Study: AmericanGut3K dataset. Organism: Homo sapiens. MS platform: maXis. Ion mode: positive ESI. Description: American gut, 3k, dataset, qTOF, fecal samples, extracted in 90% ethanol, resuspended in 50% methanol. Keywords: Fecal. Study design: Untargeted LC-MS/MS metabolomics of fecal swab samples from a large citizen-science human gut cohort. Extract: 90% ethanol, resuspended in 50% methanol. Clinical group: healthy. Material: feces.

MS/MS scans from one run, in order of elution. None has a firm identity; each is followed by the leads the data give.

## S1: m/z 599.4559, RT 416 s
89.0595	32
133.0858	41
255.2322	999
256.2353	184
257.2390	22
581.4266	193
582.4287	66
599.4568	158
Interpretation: Tentative composition C31H65O10+. The selected precursor is its M+2 isotope peak.

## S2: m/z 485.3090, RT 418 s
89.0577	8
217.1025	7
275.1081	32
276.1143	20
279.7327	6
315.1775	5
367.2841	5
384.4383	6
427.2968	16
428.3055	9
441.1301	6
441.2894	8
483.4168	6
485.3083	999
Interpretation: Tentative composition C24H46NaO8+. A better scan would help confirm this.

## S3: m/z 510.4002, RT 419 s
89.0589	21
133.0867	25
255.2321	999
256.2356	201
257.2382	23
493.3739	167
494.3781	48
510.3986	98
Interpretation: [M+NH4]+ of C26H52O8; a weak lead is CCCCCCCCCCCCCC(=O)OCCOCCOCCOCCOCCOCCO or something close to it. Likely class: Fatty Acyls.
Peak assignments: 510.3986: C26H56NO8+ precursor; 493.3739: C26H53O8+; 255.2321: C16H31O2+
Possible structures for C26H52O8 [M+NH4]+ (probability): CCCCCCCCCCCCCC(=O)OCCOCCOCCOCCOCCOCCO, p=0.60; other, p=0.40

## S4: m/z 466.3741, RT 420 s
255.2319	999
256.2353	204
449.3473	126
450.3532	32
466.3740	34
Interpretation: [M+NH4]+ of C24H48O7; a weak lead is CCCCCCCCCCCCCC(=O)OCCOCCOCCOCCOCCO or something close to it. Likely class: Fatty Acyls.
Peak assignments: 466.3740: C24H52NO7+ precursor; 449.3473: C24H49O7+; 255.2319: C16H31O2+
Possible structures for C24H48O7 [M+NH4]+ (probability): CCCCCCCCCCCCCC(=O)OCCOCCOCCOCCOCCO, p=0.67; other, p=0.33

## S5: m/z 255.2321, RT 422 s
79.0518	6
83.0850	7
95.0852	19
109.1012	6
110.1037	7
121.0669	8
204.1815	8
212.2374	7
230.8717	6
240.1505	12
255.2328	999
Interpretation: Likely formula C16H30O2 ([M+H]+, ion C16H31O2+).

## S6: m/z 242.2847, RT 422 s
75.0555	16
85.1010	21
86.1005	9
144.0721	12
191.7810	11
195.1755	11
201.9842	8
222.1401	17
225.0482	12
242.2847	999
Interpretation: Ion formula C16H36N+; adduct and structure open.

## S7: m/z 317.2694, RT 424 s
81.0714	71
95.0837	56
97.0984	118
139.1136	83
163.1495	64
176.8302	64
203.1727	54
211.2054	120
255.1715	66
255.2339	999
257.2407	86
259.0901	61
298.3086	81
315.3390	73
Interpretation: Ion formula C18H37O4+; adduct and structure open. A better scan would help confirm this.

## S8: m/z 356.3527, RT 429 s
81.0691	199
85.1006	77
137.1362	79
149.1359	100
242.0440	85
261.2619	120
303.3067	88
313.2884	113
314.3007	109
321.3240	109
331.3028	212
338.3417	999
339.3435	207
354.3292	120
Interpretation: Likely formula C22H45NO2 ([M+H]+, ion C22H46NO2+).
Peak assignments: 338.3417: C22H44NO+; 85.1006: C6H13+; 81.0691: C6H9+
